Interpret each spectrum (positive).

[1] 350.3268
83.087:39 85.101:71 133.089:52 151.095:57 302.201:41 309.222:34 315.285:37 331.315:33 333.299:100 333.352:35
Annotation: Tentative composition C19H44NO4+. Much of the strong signal is not assigned to this ion. Retention time: 417 s.

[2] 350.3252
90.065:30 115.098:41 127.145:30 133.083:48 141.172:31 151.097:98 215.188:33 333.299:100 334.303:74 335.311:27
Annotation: Tentative composition C19H44NO4+. Much of the strong signal is not assigned to this ion. Retention time: 422 s.

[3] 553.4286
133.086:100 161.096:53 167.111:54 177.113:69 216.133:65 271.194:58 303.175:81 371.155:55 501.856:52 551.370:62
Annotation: Tentative composition C29H61O9+. A better scan would help confirm this. Much of the strong signal is not assigned to this ion. Retention time: 434 s.

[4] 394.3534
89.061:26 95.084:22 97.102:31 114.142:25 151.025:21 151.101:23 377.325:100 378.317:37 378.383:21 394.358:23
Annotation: Ion formula C21H48NO5+; adduct and structure open. A better scan would help confirm this. Retention time: 418 s.

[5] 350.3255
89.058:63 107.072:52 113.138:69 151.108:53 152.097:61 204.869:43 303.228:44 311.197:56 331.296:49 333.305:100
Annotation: Tentative composition C19H44NO4+. A better scan would help confirm this. Much of the strong signal is not assigned to this ion. Retention time: 420 s.

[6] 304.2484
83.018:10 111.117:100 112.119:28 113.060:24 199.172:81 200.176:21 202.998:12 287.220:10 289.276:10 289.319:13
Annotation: Tentative composition C16H34NO4+. Retention time: 425 s.

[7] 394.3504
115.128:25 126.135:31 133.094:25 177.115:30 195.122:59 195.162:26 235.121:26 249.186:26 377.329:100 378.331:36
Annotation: Tentative composition C21H48NO5+. A better scan would help confirm this. Retention time: 420 s.

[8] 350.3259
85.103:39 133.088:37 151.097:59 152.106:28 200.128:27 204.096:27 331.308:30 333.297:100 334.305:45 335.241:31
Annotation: Tentative composition C19H44NO4+. Much of the strong signal is not assigned to this ion. Retention time: 431 s.

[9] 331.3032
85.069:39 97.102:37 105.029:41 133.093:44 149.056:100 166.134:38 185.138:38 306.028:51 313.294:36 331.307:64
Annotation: Precursor loses H2O to 313.294. Low-mass fragments fit 97.102 C7H13+. Retention time: 428 s.

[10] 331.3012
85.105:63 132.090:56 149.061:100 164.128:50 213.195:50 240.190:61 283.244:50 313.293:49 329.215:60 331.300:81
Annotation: No annotation. Retention time: 426 s.

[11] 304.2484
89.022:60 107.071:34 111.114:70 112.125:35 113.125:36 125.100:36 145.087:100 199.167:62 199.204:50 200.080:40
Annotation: Tentative composition C16H34NO4+. Much of the strong signal is not assigned to this ion. Retention time: 418 s.

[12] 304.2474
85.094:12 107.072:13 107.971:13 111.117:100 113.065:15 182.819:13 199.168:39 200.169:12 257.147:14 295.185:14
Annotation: Tentative composition C16H34NO4+. A better scan would help confirm this. Retention time: 428 s.
Ranked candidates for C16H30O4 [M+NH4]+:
  2,2,4-Trimethyl-1,3-pentadienol diisobutyrate, CC(C)C(=O)OCC(C)(C)C(OC(=O)C(C)C)C(C)C: 0.30
  2,4,4-trimethylpentane-1,3-diyl bis(2-methylpropanoate), CC(C)C(=O)OCC(C)C(OC(=O)C(C)C)C(C)(C)C: 0.04
  something else: 0.66

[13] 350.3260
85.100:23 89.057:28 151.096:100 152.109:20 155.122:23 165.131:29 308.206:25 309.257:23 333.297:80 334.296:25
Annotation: Tentative composition C19H44NO4+. Retention time: 418 s.

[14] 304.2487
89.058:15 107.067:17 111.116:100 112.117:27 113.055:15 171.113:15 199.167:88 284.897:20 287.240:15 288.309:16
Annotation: Tentative composition C16H34NO4+. Retention time: 426 s.

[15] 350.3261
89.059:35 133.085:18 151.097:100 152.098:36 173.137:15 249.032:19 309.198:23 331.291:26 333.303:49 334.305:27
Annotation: [M+NH4]+ of C19H40O4; a weak lead is 2-[2-(2-tridecoxyethoxy)ethoxy]ethanol, CCCCCCCCCCCCCOCCOCCOCCO or something close to it. Retention time: 435 s.

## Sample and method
Source: Homo sapiens
Instrument: maXis
Sample metadata: time: week 3.5; treatment: no beauty products; method: C18 positive ESI, maXis Q-TOF; clinical group: healthy; material: skin swab, Foot
Dataset: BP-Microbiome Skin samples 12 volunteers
